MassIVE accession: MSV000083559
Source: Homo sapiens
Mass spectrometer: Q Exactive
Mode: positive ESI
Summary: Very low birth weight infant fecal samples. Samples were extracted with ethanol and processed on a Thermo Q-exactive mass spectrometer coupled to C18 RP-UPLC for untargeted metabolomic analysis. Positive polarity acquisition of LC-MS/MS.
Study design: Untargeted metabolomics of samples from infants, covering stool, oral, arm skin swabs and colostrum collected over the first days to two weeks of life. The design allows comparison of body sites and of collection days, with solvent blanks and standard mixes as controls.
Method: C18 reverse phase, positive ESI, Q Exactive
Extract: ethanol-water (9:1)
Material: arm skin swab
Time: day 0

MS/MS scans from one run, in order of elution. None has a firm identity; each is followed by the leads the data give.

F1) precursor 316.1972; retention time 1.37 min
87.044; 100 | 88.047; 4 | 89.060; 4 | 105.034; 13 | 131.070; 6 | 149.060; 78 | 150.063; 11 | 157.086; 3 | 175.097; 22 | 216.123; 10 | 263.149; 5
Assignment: Low-mass fragments fit 87.044 C4H7O2+.

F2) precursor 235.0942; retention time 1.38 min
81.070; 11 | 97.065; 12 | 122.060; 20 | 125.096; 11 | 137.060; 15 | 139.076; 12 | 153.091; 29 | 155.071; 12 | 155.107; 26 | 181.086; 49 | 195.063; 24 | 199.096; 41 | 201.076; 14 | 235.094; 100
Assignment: C11H16NaO4+; most likely C11H16O4 as [M+Na]+. No structure assigned. This scan alone may not settle the call.
Peak assignments: 81.070: C6H9+ | 97.065: C6H9O+ | 137.060: C8H9O2+ (loss of C3H7NaO2) | 139.076: C8H11O2+ (loss of C3H5NaO2) | 153.091: C9H13O2+ (loss of C2H3NaO2) | 155.071: C8H11O3+ (loss of C3H5NaO) | 155.107: C9H15O2+ (loss of C2HNaO2) | 181.086: C10H13O3+ (loss of CH3NaO) | 195.063: C8H12NaO4+ (loss of C3H4) | 199.096: C10H15O4+ (loss of CHNa) | 235.094: precursor

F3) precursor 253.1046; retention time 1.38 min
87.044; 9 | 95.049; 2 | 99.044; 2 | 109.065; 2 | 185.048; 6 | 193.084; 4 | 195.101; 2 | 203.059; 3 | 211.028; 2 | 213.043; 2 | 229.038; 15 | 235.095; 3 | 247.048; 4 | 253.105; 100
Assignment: C11H18NaO5+; most likely C11H18O5 as [M+Na]+. No structure assigned.

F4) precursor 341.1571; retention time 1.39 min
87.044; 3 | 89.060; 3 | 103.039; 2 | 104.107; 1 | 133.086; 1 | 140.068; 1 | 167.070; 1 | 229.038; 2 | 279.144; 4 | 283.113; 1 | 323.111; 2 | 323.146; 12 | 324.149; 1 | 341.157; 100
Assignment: Neutral losses: H2O to 323.146. Low-mass fragments fit 104.107 C5H14NO+, 103.039 C4H7O3+, 89.060 C4H9O2+, 87.044 C4H7O2+. Tentative formulas, best first: C12H25N2O9+, score 0.22.

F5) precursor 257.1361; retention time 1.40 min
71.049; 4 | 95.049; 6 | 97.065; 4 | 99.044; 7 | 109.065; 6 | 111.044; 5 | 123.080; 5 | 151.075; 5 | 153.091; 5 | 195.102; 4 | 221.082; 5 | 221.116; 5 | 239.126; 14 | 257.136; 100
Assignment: Ion formula probably C11H22NaO5+. This scan alone may not settle the call.
Peak assignments: 71.049: C4H7O+ | 95.049: C6H7O+ | 97.065: C6H9O+ | 99.044: C5H7O2+ | 109.065: C7H9O+ | 111.044: C6H7O2+ | 151.075: C9H11O2+ | 153.091: C9H13O2+ | 239.126: C11H20NaO4+ (loss of H2O) | 257.136: precursor

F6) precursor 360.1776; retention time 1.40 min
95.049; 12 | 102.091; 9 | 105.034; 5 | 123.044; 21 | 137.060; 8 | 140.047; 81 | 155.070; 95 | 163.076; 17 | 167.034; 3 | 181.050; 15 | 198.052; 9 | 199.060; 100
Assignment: Ion formula probably C20H26NO5+.
Chance of each structure for C20H22O5 [M+NH4]+: 0.30 Di(propylene glycol) dibenzoate, CC(COCC(C)OC(=O)c1ccccc1)OC(=O)c1ccccc1 | 0.10 2-(2-benzoyloxypropoxy)propyl benzoate, CC(COC(=O)c1ccccc1)OCC(C)OC(=O)c1ccccc1 | 0.09 3-(3-benzoyloxypropoxy)propyl benzoate, O=C(OCCCOCCCOC(=O)c1ccccc1)c1ccccc1 | 0.04 2-(1-benzoyloxypropan-2-yloxy)propyl benzoate, CC(COC(=O)c1ccccc1)OC(C)COC(=O)c1ccccc1 | 0.47 other
Peak assignments: 95.049: C6H7O+ | 105.034: C7H5O+ | 123.044: C7H7O2+ | 137.060: C8H9O2+ | 140.047: C7H8O3+• | 155.070: C8H11O3+ | 163.076: C10H11O2+ | 181.050: C9H9O4+ | 199.060: C9H11O5+

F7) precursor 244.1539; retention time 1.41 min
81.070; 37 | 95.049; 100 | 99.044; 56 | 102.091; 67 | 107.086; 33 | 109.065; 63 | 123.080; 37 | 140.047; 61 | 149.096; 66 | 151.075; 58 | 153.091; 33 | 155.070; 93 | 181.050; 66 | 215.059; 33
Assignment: Ion formula probably C12H22NO4+.
Peak assignments: 81.070: C6H9+ | 95.049: C6H7O+ | 99.044: C5H7O2+ | 107.086: C8H11+ | 109.065: C7H9O+ | 140.047: C7H8O3+• | 149.096: C10H13O+ (loss of C2H9NO3) | 151.075: C9H11O2+ (loss of C3H11NO2) | 153.091: C9H13O2+ (loss of C3H9NO2) | 155.070: C8H11O3+ (loss of C4H11NO)

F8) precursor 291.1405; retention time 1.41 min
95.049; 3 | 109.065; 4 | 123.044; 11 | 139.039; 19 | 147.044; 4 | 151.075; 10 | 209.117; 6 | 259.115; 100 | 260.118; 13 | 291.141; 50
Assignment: Ion formula probably C11H24NaO7+. This ion alone may not settle the call.
Peak assignments: 123.044: C7H7O2+ | 139.039: C7H7O3+ | 151.075: C9H11O2+ | 259.115: C10H20NaO6+ (loss of CH4O) | 291.141: precursor

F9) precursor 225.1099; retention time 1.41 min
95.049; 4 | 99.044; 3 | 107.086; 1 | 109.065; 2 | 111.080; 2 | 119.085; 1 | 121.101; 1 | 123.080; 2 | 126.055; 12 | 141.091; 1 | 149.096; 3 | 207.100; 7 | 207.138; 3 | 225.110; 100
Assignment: C10H18NaO4+; most likely C10H18O4 as [M+Na]+. No structure assigned. This scan alone may not settle the call.
Chance of each structure for C10H18O4 [M+Na]+: 0.10 Sebacic acid, O=C(O)CCCCCCCCC(=O)O | 0.90 other
Peak assignments: 95.049: C6H7O+ | 99.044: C5H7O2+ | 107.086: C8H11+ | 109.065: C7H9O+ | 111.080: C7H11O+ | 119.085: C9H11+ | 141.091: C8H13O2+ (loss of C2H5NaO2) | 149.096: C10H13O+ (loss of H5NaO3) | 207.100: C10H16NaO3+ (loss of H2O) | 225.110: precursor

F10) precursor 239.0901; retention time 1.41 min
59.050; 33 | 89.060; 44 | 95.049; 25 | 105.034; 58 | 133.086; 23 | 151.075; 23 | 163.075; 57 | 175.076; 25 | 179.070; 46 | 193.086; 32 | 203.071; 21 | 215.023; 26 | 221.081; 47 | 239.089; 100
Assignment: Neutral losses: H2O to 221.081, CH2O2 to 193.086, C2H4O2 to 179.070. Tentative formulas, best first: C12H15O5+, score 0.88. Top candidate: [M+H]+ of C12H14O5. Under C12H15O5+: assigned ions: 221.081 C12H13O4+, 203.071 C12H11O3+, 193.086 C11H13O3+, 179.070 C10H11O3+, 175.076 C11H11O2+, 163.075 C10H11O2+, 151.075 C9H11O2+, 105.034 C7H5O+, 95.049 C6H7O+, 89.060 C4H9O2+, 59.050 C3H7O+.

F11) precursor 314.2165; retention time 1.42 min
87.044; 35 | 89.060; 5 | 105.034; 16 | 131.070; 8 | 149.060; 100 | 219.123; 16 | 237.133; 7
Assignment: Ion formula probably C13H32NO7+. This ion alone may not settle the call.
Peak assignments: 87.044: C4H7O2+ | 89.060: C4H9O2+ | 105.034: C7H5O+ | 131.070: C6H11O3+ | 149.060: C9H9O2+ | 219.123: C10H19O5+ (loss of C3H13NO2) | 237.133: C10H21O6+ (loss of C3H11NO)

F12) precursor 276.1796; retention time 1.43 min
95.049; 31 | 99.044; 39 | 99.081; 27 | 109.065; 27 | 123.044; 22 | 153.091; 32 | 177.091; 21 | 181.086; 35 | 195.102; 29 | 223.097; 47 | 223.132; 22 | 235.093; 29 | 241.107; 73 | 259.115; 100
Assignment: Ion formula probably C13H26NO5+. This ion alone may not settle the call.
Peak assignments: 95.049: C6H7O+ | 99.044: C5H7O2+ | 99.081: C6H11O+ | 109.065: C7H9O+ | 123.044: C7H7O2+ | 177.091: C11H13O2+ (loss of C2H13NO3) | 181.086: C10H13O3+ (loss of C3H13NO2) | 195.102: C11H15O3+ (loss of C2H11NO2) | 223.132: C13H19O3+ (loss of 2 H2O + NH3)

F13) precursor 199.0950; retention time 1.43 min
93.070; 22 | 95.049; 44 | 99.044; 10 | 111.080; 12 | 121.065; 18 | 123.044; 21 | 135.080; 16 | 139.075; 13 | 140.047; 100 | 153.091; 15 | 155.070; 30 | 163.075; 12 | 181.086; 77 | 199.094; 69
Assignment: Tentative formulas, best first: C10H15O4+, score 0.88. Top candidate: [M+H]+ of C10H14O4. Under C10H15O4+: peaks explained: 181.086 C10H13O3+, 163.075 C10H11O2+, 155.070 C8H11O3+, 153.091 C9H13O2+, 139.075 C8H11O2+, 135.080 C9H11O+, 123.044 C7H7O2+, 121.065 C8H9O+, 111.080 C7H11O+, 99.044 C5H7O2+, 95.049 C6H7O+, 93.070 C7H9+. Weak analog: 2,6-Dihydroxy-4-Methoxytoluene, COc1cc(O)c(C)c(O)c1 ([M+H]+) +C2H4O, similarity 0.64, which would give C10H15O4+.

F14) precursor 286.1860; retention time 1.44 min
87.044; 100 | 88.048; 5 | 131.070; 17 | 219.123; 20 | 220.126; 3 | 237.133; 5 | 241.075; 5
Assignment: Ion formula probably C11H28NO7+. This scan alone may not settle the call.
Chance of each structure for C11H24O7 [M+NH4]+: 0.10 COC(O)COCCOCCOCCOCCO | 0.90 other
Peak assignments: 87.044: C4H7O2+ | 131.070: C6H11O3+ | 219.123: C10H19O5+ (loss of CH9NO2) | 237.133: C10H21O6+ (loss of CH7NO)

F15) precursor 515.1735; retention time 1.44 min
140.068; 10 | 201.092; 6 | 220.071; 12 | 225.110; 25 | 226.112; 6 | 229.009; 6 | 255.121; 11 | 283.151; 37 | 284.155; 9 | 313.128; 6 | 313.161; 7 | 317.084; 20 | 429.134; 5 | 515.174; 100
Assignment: Ion formula probably C21H32NaO13+. This scan alone may not settle the call.
Peak assignments: 201.092: C13H13O2+ | 220.071: C10H13NaO4+• | 225.110: C10H18NaO4+ | 255.121: C11H20NaO5+ | 283.151: C13H24NaO5+ | 313.161: C14H26NaO6+ | 317.084: C11H18NaO9+ | 429.134: C17H26NaO11+ (loss of C4H6O2) | 515.174: precursor
